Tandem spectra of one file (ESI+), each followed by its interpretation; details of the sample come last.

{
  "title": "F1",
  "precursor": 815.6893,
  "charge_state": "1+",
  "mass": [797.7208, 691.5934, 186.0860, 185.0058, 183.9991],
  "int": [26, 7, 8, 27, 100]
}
Best ion formula, uncertain: C47H94N2O6P+. What was isolated is the M+2 isotope of that ion. Observed at 23.1 min.

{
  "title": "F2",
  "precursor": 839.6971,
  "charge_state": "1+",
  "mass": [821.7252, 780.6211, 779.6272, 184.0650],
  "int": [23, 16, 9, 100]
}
Likely the lipid SM 44:3;O2 (C49H95N2O6P, [M+H]+). This scan alone may not settle the call. Estimated probability 0.74. Observed at 23.4 min.

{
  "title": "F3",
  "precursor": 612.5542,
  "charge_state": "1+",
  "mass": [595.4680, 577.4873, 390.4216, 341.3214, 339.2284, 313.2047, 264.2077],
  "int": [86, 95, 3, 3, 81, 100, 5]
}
Best ion formula, uncertain: C37H74NO5+. Some main peaks are unassigned, so the spectrum may be mixed. Observed at 23.3 min.

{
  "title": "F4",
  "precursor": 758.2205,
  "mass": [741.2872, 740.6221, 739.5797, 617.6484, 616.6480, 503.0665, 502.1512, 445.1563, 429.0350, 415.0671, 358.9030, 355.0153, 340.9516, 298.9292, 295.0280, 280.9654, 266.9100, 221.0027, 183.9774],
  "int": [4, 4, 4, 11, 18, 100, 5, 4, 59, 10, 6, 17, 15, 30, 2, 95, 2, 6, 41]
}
Reads as siloxane background ion. This scan alone may not settle the call. Estimated probability 0.93. Observed at 22.9 min.

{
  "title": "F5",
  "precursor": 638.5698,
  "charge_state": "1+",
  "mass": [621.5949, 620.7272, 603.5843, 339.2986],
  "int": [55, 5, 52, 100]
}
Best ion formula, uncertain: C39H76NO5+. Some main peaks are unassigned, so the spectrum may be mixed. Observed at 23.4 min.

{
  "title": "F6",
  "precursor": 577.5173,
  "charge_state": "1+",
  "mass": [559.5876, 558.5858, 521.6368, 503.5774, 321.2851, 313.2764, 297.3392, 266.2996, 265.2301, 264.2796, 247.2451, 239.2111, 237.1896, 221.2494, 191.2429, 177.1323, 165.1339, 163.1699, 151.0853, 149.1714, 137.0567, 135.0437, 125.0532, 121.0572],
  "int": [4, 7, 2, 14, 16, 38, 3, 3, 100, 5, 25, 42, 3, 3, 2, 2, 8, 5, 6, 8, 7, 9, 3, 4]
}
The ion is C37H69O4+. This scan alone may not settle the call. Observed at 23.3 min.

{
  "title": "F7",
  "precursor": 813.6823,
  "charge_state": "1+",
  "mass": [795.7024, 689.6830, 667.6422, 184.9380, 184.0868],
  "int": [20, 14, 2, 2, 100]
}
Likely the lipid SM 42:2;O2 (C47H93N2O6P, [M+H]+). This scan alone may not settle the call. Estimated probability 0.83. Observed at 23.0 min.

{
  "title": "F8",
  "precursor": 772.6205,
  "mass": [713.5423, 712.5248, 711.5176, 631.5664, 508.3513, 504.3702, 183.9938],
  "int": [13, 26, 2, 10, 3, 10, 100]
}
Best ion formula, uncertain: C44H87NO7P+. This scan alone may not settle the call. Observed at 22.9 min.

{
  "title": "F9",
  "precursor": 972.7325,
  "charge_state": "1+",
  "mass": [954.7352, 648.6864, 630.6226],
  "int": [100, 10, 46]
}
Best ion formula, uncertain: C54H102NO13+. This scan alone may not settle the call. Observed at 23.0 min.

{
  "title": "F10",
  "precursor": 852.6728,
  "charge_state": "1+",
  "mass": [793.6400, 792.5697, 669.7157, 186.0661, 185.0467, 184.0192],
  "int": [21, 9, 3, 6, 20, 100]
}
Best ion formula, uncertain: C50H93NO7P+. What was isolated is the M+2 isotope of that ion. Observed at 23.0 min.

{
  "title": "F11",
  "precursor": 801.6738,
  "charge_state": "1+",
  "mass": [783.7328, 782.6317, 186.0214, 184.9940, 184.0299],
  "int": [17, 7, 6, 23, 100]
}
Best ion formula, uncertain: C46H92N2O6P+. What was isolated is the M+2 isotope of that ion. Observed at 23.0 min.

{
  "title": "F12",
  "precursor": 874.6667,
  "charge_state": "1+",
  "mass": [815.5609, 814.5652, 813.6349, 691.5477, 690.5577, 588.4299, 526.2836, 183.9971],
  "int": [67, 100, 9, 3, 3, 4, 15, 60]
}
Best ion formula, uncertain: C52H93NO7P+. This scan alone may not settle the call. Some main peaks are unassigned, so the spectrum may be mixed. Observed at 23.0 min.

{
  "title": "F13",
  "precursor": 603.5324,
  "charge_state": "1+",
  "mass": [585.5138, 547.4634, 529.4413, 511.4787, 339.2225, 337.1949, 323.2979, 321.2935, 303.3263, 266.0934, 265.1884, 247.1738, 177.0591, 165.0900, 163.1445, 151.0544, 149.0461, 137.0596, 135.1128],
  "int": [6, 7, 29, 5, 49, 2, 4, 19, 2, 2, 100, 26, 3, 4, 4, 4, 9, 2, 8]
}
The ion is C39H71O4+. This scan alone may not settle the call. Some main peaks are unassigned, so the spectrum may be mixed. Observed at 23.4 min.

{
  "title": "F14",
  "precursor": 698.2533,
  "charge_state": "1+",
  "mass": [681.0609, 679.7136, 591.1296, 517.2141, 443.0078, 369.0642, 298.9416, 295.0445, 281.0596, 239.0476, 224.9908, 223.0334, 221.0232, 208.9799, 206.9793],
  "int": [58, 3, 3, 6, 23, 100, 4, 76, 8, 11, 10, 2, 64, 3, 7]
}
Reads as siloxane background ion. This scan alone may not settle the call. Estimated probability 0.93. Observed at 23.2 min.

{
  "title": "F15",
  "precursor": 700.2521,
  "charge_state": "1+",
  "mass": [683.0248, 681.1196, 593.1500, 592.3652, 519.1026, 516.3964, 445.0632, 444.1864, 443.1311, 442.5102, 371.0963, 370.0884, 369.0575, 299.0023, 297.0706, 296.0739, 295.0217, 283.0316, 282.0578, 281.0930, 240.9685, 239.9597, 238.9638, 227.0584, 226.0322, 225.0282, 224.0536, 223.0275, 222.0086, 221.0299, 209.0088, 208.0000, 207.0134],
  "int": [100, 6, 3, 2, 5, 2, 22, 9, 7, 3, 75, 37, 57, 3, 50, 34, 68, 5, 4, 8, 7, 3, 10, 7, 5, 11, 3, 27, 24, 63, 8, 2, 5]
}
Reads as siloxane background ion. This scan alone may not settle the call. Estimated probability 0.93. Observed at 23.2 min.

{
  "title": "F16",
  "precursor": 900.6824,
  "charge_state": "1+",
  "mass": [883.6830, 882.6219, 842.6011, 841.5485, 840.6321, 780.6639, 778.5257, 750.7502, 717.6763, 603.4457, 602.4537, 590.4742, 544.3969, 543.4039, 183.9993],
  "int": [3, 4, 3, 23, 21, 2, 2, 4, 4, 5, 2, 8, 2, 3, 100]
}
Best ion formula, uncertain: C54H95NO7P+. This scan alone may not settle the call. Observed at 22.9 min.

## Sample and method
Organism or sample type: Homo sapiens
MS platform: LTQ Velos ETD
Sample: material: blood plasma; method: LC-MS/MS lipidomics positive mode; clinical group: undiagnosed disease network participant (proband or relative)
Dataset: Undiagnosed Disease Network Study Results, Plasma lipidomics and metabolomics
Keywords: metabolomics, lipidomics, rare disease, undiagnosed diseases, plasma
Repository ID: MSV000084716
